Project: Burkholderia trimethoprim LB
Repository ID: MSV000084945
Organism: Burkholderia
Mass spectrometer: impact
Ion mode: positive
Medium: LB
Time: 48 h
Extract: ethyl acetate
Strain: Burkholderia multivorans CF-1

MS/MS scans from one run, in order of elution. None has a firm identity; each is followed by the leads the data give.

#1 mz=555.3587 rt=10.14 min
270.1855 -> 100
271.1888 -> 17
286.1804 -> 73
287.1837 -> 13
Ranked ion formulas (unconfirmed): C30H51O9+, score 0.11. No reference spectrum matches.

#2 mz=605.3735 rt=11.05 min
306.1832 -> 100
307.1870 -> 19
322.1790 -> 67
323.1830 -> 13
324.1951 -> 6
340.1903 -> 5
Ranked ion formulas (unconfirmed): C33H54N2O6P+, score 0.08. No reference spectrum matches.

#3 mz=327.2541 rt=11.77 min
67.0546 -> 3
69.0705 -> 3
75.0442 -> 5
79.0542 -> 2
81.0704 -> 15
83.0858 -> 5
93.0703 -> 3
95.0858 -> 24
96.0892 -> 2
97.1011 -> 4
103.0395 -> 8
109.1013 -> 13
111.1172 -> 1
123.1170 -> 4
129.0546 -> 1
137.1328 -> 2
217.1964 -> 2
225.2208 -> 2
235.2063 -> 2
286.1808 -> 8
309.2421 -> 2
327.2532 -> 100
Likely formula C19H34O4 ([M+H]+, ion C19H35O4+).
Annotated peaks: 67.0546 C5H7+; 69.0705 C5H9+; 75.0442 C3H7O2+; 79.0542 C6H7+; 81.0704 C6H9+; 83.0858 C6H11+; 93.0703 C7H9+; 95.0858 C7H11+; 97.1011 C7H13+; 103.0395 C4H7O3+; 109.1013 C8H13+; 111.1172 C8H15+; 123.1170 C9H15+; 129.0546 C6H9O3+; 137.1328 C10H17+; 217.1964 C16H25+; 225.2208 C15H29O+; 235.2063 C16H27O+; 309.2421 C19H33O3+; 327.2532 precursor
